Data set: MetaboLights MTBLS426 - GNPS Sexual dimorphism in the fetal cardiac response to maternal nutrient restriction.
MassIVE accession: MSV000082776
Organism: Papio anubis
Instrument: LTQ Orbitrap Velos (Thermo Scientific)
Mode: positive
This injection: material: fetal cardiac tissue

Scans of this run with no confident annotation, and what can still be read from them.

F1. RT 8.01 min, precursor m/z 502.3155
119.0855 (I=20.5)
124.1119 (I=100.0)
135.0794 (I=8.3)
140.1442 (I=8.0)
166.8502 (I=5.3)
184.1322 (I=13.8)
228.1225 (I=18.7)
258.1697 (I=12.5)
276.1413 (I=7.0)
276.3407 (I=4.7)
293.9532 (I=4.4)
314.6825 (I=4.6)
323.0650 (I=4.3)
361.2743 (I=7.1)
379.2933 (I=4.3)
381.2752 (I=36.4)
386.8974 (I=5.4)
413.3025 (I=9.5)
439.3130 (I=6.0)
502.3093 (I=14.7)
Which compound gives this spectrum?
Small ions: 140.1442 C9H18N+, 124.1119 C8H14N+, 119.0855 C9H11+.

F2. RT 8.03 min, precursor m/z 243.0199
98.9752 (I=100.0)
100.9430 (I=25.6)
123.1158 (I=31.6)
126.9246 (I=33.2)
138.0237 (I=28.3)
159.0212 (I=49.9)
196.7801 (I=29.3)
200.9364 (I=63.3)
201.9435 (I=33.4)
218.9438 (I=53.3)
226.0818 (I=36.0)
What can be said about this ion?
Likely inorganic or metal-containing ion. Confidence 0.65.

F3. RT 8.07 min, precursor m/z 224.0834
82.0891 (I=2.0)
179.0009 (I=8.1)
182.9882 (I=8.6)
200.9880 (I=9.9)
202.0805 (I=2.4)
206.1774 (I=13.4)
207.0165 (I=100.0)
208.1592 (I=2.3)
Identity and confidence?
Ion formula C12H15ClNO+; adduct and structure open. This scan alone may not settle the call. Some main peaks are unassigned, so the spectrum may be mixed.

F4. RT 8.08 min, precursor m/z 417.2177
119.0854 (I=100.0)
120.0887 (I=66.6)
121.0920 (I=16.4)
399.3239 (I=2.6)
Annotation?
Tentative formulas, best first: C26H29N2O3+, score 0.08. Small ions: 119.0854 C9H11+.

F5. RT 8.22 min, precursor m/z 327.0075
98.9838 (I=100.0)
105.0313 (I=6.5)
133.0858 (I=8.2)
174.9920 (I=37.7)
195.1358 (I=9.4)
243.0194 (I=12.4)
255.1697 (I=15.8)
266.9831 (I=12.3)
284.9973 (I=51.9) <C7H17Cl3O3P+ (C2H2O lost)>
294.2778 (I=5.5)
295.2010 (I=18.1)
327.0070 (I=35.5) <C9H19Cl3O4P+ precursor>
Which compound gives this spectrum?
Likely formula C9H18Cl3O4P ([M+H]+, ion C9H19Cl3O4P+). Likely class: Organic phosphoric acids and derivatives. Confidence 0.88.
Structure candidates for C9H18Cl3O4P [M+H]+, most likely first: 32% Tris(1-chloro-2-propyl)phosphate, CC(CCl)OP(=O)(OC(C)CCl)OC(C)CCl; 23% Tris(2-chloropropyl) phosphate, CC(Cl)COP(=O)(OCC(C)Cl)OCC(C)Cl; 4% 1-chloropropan-2-yl bis(3-chloropropyl) phosphate, CC(CCl)OP(=O)(OCCCCl)OCCCCl; 41% not listed

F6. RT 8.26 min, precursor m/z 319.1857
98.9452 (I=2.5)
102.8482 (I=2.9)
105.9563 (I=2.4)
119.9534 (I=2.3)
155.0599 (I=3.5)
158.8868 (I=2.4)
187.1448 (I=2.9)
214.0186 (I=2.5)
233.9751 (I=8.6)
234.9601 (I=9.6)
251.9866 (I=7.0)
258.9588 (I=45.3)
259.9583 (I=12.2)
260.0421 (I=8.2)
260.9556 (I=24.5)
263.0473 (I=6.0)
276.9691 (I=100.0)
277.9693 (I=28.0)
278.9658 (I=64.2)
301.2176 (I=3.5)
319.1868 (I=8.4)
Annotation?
Ion formula probably C14H27N2O6+. This ion alone may not settle the call. Some main peaks are unassigned, so the spectrum may be mixed.

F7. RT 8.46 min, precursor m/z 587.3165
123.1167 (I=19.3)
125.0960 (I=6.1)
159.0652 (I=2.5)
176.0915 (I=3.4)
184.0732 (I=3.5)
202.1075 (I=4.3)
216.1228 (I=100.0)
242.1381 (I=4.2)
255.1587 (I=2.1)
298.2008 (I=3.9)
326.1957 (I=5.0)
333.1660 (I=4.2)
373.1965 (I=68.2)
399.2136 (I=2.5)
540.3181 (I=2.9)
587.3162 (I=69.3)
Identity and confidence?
Tentative formulas, best first: C28H47N2O11+, score 0.11. Small ions: 123.1167 C9H15+.

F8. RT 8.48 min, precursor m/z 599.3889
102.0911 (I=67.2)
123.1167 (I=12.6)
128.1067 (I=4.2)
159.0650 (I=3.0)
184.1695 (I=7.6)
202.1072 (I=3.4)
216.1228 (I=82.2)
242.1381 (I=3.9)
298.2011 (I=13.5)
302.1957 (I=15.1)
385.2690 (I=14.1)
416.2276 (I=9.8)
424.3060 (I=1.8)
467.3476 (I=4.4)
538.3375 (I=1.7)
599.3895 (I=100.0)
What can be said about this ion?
Tentative formulas, best first: C31H55N2O9+, score 0.13. Small ions: 123.1167 C9H15+.

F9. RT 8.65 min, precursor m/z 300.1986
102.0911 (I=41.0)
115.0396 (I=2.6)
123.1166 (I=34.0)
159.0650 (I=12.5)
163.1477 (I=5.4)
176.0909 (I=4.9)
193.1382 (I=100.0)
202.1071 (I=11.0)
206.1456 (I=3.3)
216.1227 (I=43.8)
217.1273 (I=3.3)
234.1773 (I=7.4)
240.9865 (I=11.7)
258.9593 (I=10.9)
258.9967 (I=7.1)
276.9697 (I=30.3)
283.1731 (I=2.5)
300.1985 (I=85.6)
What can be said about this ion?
Small ions: 163.1477 C12H19+, 123.1166 C9H15+.

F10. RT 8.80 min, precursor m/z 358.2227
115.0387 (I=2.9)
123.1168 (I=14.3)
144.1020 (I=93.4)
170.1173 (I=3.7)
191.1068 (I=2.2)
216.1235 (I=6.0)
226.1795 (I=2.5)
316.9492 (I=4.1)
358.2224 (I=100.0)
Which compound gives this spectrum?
Tentative formulas, best first: C18H32NO6+, score 0.49. Small ions: 123.1168 C9H15+.

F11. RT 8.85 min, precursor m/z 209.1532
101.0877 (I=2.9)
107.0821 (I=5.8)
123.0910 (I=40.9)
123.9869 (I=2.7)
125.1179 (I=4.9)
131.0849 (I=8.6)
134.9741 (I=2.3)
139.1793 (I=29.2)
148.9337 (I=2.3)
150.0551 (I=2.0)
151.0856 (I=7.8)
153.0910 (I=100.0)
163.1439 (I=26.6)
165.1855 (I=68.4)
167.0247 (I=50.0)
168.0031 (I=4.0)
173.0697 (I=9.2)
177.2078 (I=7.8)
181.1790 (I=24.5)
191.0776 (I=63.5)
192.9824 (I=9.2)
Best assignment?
Ion formula probably C13H21O2+. Some main peaks are unassigned, so the spectrum may be mixed.

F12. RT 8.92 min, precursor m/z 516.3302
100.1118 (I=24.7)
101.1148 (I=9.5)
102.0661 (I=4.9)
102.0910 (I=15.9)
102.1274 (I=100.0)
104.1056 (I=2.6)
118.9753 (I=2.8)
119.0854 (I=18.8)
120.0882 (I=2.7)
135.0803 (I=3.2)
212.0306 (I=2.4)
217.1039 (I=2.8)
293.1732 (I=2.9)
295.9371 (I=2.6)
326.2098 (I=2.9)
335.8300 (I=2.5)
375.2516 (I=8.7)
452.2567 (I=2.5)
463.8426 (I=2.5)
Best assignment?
Small ions: 119.0854 C9H11+, 102.1274 C6H16N+, 100.1118 C6H14N+.

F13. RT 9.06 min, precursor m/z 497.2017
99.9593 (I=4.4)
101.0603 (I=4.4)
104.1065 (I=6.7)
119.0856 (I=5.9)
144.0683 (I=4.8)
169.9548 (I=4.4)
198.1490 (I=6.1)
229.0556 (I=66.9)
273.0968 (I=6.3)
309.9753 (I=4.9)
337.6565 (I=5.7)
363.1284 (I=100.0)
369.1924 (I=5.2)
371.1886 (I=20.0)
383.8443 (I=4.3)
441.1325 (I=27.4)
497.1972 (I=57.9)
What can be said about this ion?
Small ions: 119.0856 C9H11+, 104.1065 C5H14NO+.

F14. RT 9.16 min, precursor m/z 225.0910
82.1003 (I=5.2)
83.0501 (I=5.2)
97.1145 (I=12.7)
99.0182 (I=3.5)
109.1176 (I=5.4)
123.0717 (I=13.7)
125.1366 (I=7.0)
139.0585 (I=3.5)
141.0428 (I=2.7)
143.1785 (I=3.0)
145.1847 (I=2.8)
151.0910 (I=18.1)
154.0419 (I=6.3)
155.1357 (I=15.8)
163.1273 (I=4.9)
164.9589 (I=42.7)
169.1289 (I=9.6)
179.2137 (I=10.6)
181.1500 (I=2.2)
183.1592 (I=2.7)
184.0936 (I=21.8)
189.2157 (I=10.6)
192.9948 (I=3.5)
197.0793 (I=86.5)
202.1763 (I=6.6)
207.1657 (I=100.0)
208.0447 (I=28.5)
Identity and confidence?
Ion formula C15H13O2+; adduct and structure open. This scan alone may not settle the call. Some main peaks are unassigned, so the spectrum may be mixed.

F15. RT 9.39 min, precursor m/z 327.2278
98.9839 (I=9.3)
105.0331 (I=3.9)
243.0207 (I=2.3)
255.1701 (I=53.2) <C13H23N2O3+ (C4H8O lost)>
284.9974 (I=15.6)
285.9992 (I=3.1)
295.2015 (I=100.0) <C16H27N2O3+ (CH4O lost)>
327.2282 (I=61.3) <C17H31N2O4+ precursor>
Best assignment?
Ion formula probably C17H31N2O4+. Confidence 0.52.

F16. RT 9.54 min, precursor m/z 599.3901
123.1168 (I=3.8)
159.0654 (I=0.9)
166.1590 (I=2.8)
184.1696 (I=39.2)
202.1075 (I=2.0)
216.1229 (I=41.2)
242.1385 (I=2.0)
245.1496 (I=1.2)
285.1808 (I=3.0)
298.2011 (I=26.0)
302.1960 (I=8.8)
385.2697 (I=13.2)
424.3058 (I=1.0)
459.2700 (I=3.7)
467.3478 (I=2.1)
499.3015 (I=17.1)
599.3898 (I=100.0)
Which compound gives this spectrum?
Small ions: 166.1590 C11H20N+, 123.1168 C9H15+.

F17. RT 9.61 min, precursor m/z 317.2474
97.0645 (I=11.6) <C6H9O+>
109.0646 (I=9.6) <C7H9O+>
109.1014 (I=0.9)
121.1009 (I=0.5)
123.0807 (I=1.0)
123.1166 (I=0.6)
149.1331 (I=0.7)
173.1308 (I=0.6)
174.9994 (I=0.7)
177.1265 (I=1.4) <C12H17O+>
191.1787 (I=0.7)
203.1790 (I=1.7) <C15H23+>
215.1783 (I=0.7)
217.1946 (I=1.2) <C16H25+>
234.9612 (I=0.9)
243.1774 (I=0.6)
255.2112 (I=1.6) <C19H27+ (C2H6O2 lost)>
257.9757 (I=2.4)
258.9597 (I=10.9)
273.2211 (I=3.5) <C19H29O+ (C2H4O lost)>
275.9866 (I=4.7)
276.9699 (I=27.3)
281.2259 (I=6.7) <C21H29+ (2 H2O lost)>
282.2138 (I=0.6)
294.9817 (I=0.8)
299.2368 (I=12.0) <C21H31O+ (H2O lost)>
317.2471 (I=100.0) <C21H33O2+ precursor>
Best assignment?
Likely formula C21H32O2 ([M+H]+, ion C21H33O2+). Likely class: Steroids and steroid derivatives. Confidence 0.90.
Structure candidates for C21H32O2 [M+H]+, most likely first: 25% 20-hydroxypregn-4-en-3-one, CC(O)C1CCC2C3CCC4=CC(=O)CCC4(C)C3CCC12C; 9% Calusterone, CC1CC2=CC(=O)CCC2(C)C2CCC3(C)C(CCC3(C)O)C12; 7% pregnenolone, CC(=O)C1CCC2C3CC=C4CC(O)CCC4(C)C3CCC12C; 59% not listed

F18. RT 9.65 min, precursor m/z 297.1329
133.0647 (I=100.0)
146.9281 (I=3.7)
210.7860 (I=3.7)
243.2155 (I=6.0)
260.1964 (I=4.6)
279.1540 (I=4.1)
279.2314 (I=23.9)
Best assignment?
Tentative formulas, best first: C15H21O6+, score 0.11.

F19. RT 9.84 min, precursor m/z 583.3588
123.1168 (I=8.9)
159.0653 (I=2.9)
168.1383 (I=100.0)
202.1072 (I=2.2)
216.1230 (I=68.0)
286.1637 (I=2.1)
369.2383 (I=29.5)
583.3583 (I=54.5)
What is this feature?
Tentative formulas, best first: C30H51N2O9+, score 0.09. Small ions: 123.1168 C9H15+.
